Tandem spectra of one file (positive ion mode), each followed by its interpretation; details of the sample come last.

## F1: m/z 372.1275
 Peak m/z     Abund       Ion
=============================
  218.996       171
  163.039       999 C9H7O3+
  135.043       226 C8H7O2+
  129.111       100
  123.010       100
  117.031       105
  115.050       128
  111.050       105
   87.057       116
   83.058       100
Annotation?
Ion formula probably C16H22NO9+. Estimated probability 0.79. Retention 140 s.

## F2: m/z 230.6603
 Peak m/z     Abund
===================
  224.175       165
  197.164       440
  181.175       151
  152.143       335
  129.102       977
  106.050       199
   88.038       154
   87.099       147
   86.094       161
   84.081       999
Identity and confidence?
No formula scored well. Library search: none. Retention 144 s.

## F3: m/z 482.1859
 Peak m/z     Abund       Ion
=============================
  237.074       154 C12H13O5+
  233.095       165 C17H13O+
  172.070       153
  171.066       999 C8H11O4+
  167.085       238 C13H11+
  163.038       145 C9H7O3+
  145.047       209
  139.039       655 C7H7O3+
  115.035       193
   97.027       145
Best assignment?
Ion C19H32NO13+, likely [M+NH4]+ of C19H28O13; structure open. This ion alone may not settle the call. Estimated probability 0.74. Retention 149 s.

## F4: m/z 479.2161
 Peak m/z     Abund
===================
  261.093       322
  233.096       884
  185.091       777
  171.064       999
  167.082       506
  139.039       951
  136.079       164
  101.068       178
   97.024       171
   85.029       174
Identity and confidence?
Fragments with one fitting formula: 85.029 C4H5O2+. No formula scored well. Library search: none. Retention 151 s.

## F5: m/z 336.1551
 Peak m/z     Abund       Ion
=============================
  193.097       279 C10H13N2O2+
  175.123       105 C11H15N2+
  160.075        81 C10H10NO+
  158.066        62
  150.054        65 C8H8NO2+
  137.078       101
  136.076       999 C8H10NO+
  119.047        78
  116.070       218 C5H10NO2+
   85.084        60
Annotation?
Ion formula probably C16H22N3O5+. This scan alone may not settle the call. Estimated probability 0.73. Retention 159 s.
Ranked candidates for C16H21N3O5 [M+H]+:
Gly-Tyr-Pro, NCC(=O)NC(Cc1ccc(O)cc1)C(=O)N1CCCC1C(=O)O: 0.12
Tyr-Gly-Pro, NC(Cc1ccc(O)cc1)C(=O)NCC(=O)N1CCCC1C(=O)O: 0.04
other: 0.84

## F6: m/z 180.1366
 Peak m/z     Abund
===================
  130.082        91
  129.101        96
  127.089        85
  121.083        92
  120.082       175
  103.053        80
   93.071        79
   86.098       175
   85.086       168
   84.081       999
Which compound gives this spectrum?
Fragments with one fitting formula: 84.081 C5H10N+. Commonly read as 84.081 (lysine or pipecolate immonium), though other structures fit. No formula scored well. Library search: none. Retention 160 s.

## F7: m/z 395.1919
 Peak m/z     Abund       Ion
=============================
  186.124       999 C8H16N3O2+
  182.081       317 C9H12NO3+
  169.097       456 C8H13N2O2+
  165.058       245
  141.102       502 C7H13N2O+
  136.075       393
  127.086       532 C6H11N2O+
  124.075       182 C7H10NO+
  116.072       196
   99.092       234 C5H11N2+
Which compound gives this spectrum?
Ion formula probably C18H27N4O6+. Estimated probability 0.56. Retention 165 s.
Ranked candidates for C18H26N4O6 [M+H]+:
Asn-Val-Tyr, CC(C)C(NC(=O)C(N)CC(N)=O)C(=O)NC(Cc1ccc(O)cc1)C(=O)O: 0.15
Val-Asn-Tyr, CC(C)C(N)C(=O)NC(CC(N)=O)C(=O)NC(Cc1ccc(O)cc1)C(=O)O: 0.05
other: 0.80

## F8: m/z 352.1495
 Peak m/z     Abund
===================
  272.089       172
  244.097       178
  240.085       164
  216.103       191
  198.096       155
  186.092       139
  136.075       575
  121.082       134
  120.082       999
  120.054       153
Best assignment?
No formula scored well. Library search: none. Retention 166 s.

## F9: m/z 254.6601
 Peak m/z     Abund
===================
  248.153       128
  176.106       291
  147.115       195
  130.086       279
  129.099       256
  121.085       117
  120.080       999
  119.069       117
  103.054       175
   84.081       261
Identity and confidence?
No formula scored well. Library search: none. Retention 166 s.

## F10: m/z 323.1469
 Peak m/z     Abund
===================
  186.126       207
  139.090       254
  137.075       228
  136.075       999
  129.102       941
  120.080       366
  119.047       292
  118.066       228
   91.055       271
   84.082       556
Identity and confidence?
Fragments with one fitting formula: 118.066 C8H8N+, 91.055 C7H7+, 84.082 C5H10N+. Commonly read as 91.055 (benzyl or tropylium), 84.082 (lysine or pipecolate immonium), though other structures fit. No formula scored well. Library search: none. Retention 166 s.

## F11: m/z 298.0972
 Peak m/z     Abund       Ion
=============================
  165.096       175
  164.091       606
  149.067        70
  137.059        67 C8H9O2+
  136.062       999 C5H6N5+
  131.953        66
  129.020        74
  119.034       116
   85.102        94  C6H13+
   84.081        66 C5H10N+
Identity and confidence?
Ion formula probably C11H16N5O3S+. This scan alone may not settle the call. Estimated probability 0.76. Retention 168 s.

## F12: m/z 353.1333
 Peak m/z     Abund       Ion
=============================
  317.117       481
  290.105       343 C15H16NO5+ (loss of CH5NO2)
  289.116       999 C15H17N2O4+ (loss of CH2O2 + H2O)
  272.090       531 C15H14NO4+ (loss of CH7NO3)
  258.097       362 C11H16NO6+ (loss of C5H5NO)
  244.096       451 C14H14NO3+
  241.099       346 C14H13N2O2+
  240.088       473 C11H14NO5+
  226.085       412 C14H12NO2+
  188.114       340
Which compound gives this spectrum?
Ion formula probably C16H21N2O7+. The call may need more than this one scan. Estimated probability 0.66. Retention 171 s.

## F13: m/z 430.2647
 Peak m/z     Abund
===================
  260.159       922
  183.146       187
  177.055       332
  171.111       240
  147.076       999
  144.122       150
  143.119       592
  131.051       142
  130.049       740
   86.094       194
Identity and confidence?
Fragments with one fitting formula: 147.076 C5H11N2O3+, 143.119 C7H15N2O+. No formula scored well. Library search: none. Retention 184 s.

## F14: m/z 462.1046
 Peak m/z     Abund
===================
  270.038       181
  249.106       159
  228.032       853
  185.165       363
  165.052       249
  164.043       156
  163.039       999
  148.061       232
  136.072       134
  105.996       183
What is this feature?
No formula scored well. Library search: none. Retention 196 s.

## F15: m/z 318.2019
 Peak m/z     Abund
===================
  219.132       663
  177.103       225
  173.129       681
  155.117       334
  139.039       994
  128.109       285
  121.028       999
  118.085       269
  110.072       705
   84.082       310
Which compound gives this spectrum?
Fragments with one fitting formula: 118.085 C5H12NO2+, 84.082 C5H10N+. Commonly read as 84.082 (lysine or pipecolate immonium), though other structures fit. No formula scored well. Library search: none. Retention 201 s.

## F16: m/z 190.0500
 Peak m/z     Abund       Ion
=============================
  163.059        85
  162.056       999 C9H8NO2+ (loss of CO)
  145.049       140
  144.045       701 C9H6NO+ (loss of CH2O2)
  117.053        96
  116.049       596 C8H6N+ (loss of C2H2O3)
  105.071        38
  100.112        33
   90.040        52
   89.039       170   C7H5+
Best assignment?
Likely Kynurenic acid, O=C(O)c1cc(=O)c2ccccc2[nH]1 (C10H7NO3, [M+H]+). Class: Quinolines and derivatives. Estimated probability 0.76. Retention 202 s.
Ranked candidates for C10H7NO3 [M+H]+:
Kynurenic acid, O=C(O)c1cc(=O)c2ccccc2[nH]1: 0.76
8-hydroxy-2-quinolinecarboxylic acid, O=C(O)c1ccc2cccc(O)c2n1: 0.05
other: 0.19

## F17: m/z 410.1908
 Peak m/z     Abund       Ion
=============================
  261.084       366
  249.164       170
  233.089       369
  226.120       188
  225.172       170
  198.128       237 C14H16N+
  171.149       176 C9H19N2O+
  136.075       999 C8H10NO+
  115.086       210 C5H11N2O+
  112.089       191
Identity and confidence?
Ion formula probably C19H28N3O7+. This scan alone may not settle the call. Estimated probability 0.61. Retention 204 s.

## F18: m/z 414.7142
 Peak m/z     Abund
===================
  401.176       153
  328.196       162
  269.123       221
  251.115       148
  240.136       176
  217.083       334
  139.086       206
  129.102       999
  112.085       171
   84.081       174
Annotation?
Fragments with one fitting formula: 84.081 C5H10N+. Commonly read as 84.081 (lysine or pipecolate immonium), though other structures fit. No formula scored well. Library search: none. Retention 205 s.

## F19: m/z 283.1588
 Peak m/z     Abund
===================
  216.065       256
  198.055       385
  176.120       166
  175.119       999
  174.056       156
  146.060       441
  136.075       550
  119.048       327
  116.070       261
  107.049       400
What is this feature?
Fragments with one fitting formula: 116.070 C5H10NO2+. No formula scored well. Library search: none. Retention 205 s.

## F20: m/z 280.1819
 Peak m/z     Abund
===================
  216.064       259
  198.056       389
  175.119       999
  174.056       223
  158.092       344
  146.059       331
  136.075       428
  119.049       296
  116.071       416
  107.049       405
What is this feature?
No formula scored well. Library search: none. Retention 205 s.

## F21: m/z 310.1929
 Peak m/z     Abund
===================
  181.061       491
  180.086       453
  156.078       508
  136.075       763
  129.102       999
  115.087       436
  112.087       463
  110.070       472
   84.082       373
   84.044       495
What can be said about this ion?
Fragments with one fitting formula: 115.087 C5H11N2O+, 84.082 C5H10N+. Commonly read as 84.082 (lysine or pipecolate immonium), though other structures fit. No formula scored well. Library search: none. Retention 208 s.

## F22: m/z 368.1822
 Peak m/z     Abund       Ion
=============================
  269.116       304
  223.108       347 C11H15N2O3+
  183.087       166
  182.082       999 C9H12NO3+
  165.053       871
  159.112       160 C7H15N2O2+
  136.075       670 C8H10NO+
  123.046       210
  107.049       141  C7H7O+
   84.082       162 C5H10N+
Which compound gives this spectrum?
Ion formula probably C17H26N3O6+. Estimated probability 0.55. Retention 210 s.
Ranked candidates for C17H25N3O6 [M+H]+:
Ser-Val-Tyr, CC(C)C(NC(=O)C(N)CO)C(=O)NC(Cc1ccc(O)cc1)C(=O)O: 0.08
Val-Ser-Tyr, CC(C)C(N)C(=O)NC(CO)C(=O)NC(Cc1ccc(O)cc1)C(=O)O: 0.06
Ser-Tyr-Val, CC(C)C(NC(=O)C(Cc1ccc(O)cc1)NC(=O)C(N)CO)C(=O)O: 0.03
other: 0.83

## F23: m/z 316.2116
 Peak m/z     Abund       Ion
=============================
  216.123       787 C10H18NO4+
  159.065       262 C7H11O4+
  153.060       170
  153.041       162
  152.057       999 C4H10NO5+
  137.063       135
  136.062       781
  135.030       480 C4H7O5+
  116.069       161 C5H10NO2+
   99.046       140
What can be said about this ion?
Ion C16H30NO5+, likely [M+H]+ of C16H29NO5; structure open. This scan alone may not settle the call. Estimated probability 0.78. Retention 211 s.
Ranked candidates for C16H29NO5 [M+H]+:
COC(=O)CCC(=O)OCCN1C(C)(C)CC(O)CC1(C)C: 0.31
C=C(CC(=O)OC)OOCCN1C(C)(C)CC(O)CC1(C)C: 0.06
other: 0.63

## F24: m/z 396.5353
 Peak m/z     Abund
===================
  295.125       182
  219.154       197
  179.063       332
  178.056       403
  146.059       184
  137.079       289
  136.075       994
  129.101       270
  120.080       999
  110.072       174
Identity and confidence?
No formula scored well. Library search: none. Retention 212 s.

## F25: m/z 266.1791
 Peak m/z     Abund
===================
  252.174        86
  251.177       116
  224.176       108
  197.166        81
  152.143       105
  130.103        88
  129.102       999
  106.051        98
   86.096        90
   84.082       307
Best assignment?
Fragments with one fitting formula: 86.096 C5H12N+. No formula scored well. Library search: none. Retention 215 s.

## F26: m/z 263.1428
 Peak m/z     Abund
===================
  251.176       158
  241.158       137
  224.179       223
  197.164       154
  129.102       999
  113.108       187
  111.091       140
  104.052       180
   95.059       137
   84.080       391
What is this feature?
Fragments with one fitting formula: 113.108 C6H13N2+, 84.080 C5H10N+. Commonly read as 84.080 (lysine or pipecolate immonium), though other structures fit. Ranked ion formulas (unconfirmed): C11H23N2O3S+ (64% of fragment height). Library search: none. Retention 216 s.

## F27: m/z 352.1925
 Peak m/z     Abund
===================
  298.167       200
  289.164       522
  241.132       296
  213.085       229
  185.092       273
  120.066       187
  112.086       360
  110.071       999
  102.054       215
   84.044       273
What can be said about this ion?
Fragments with one fitting formula: 102.054 C4H8NO2+, 84.044 C4H6NO+. Commonly read as 84.044 (glutamate or glutamine fragment), though other structures fit. No formula scored well. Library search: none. Retention 217 s.

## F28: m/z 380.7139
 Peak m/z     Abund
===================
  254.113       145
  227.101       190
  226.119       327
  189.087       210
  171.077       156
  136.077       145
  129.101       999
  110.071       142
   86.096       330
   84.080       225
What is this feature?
Fragments with one fitting formula: 86.096 C5H12N+, 84.080 C5H10N+. Commonly read as 86.096 (leucine or isoleucine immonium), 84.080 (lysine or pipecolate immonium), though other structures fit. No formula scored well. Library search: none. Retention 217 s.

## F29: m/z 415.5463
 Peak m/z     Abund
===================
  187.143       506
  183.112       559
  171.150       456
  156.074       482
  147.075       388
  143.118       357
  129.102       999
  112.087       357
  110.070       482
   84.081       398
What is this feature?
Fragments with one fitting formula: 147.075 C5H11N2O3+, 84.081 C5H10N+. Commonly read as 84.081 (lysine or pipecolate immonium), though other structures fit. No formula scored well. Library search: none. Retention 218 s.

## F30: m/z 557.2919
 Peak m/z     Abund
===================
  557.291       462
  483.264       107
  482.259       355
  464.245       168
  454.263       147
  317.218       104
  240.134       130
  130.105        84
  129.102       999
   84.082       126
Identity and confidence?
Mass differences fit C2H5NO2 to 482.259. Fragments with one fitting formula: 84.082 C5H10N+. No formula scored well. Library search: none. Retention 219 s.

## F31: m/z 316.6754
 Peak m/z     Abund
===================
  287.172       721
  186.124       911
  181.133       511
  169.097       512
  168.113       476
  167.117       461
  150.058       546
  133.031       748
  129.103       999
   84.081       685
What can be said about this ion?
Fragments with one fitting formula: 84.081 C5H10N+. Commonly read as 84.081 (lysine or pipecolate immonium), though other structures fit. No formula scored well. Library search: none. Retention 220 s.

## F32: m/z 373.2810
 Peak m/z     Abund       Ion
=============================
  373.280       195 C18H37N4O4+ (precursor)
  242.186       154 C12H24N3O2+
  230.077       124
  224.175       208 C12H22N3O+
  214.191       131 C11H24N3O+
  197.164       454 C11H21N2O+
  173.128       231 C8H17N2O2+
  152.143       140 C10H18N+
  129.102       999
   84.081       576 C5H10N+
Which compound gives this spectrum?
[M+H]+ of C18H36N4O4; a weak lead is Leu-Lys-Leu, CC(C)CC(N)C(=O)NC(CCCCN)C(=O)NC(CC(C)C)C(=O)O or something close to it. Estimated probability 0.52. Retention 221 s.

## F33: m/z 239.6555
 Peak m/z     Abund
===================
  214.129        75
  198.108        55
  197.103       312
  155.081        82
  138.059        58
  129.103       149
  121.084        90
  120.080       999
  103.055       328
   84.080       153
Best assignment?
No formula scored well. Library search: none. Retention 222 s.

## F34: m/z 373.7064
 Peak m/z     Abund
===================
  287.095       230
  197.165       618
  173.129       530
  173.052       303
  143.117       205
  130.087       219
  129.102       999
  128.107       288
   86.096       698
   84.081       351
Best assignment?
Fragments with one fitting formula: 86.096 C5H12N+, 84.081 C5H10N+. Commonly read as 86.096 (leucine or isoleucine immonium), 84.081 (lysine or pipecolate immonium), though other structures fit. No formula scored well. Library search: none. Retention 223 s.

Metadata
Species: Solanum tuberosum
MS platform: maXis Impact
Study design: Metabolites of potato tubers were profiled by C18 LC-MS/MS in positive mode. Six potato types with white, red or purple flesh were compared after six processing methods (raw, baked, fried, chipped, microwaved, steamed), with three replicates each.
This injection: flesh color: White; strain: Atlantic; treatment: Baked; material: potato tuber; method: C18 reversed-phase, positive polarity, maXis Impact
Project: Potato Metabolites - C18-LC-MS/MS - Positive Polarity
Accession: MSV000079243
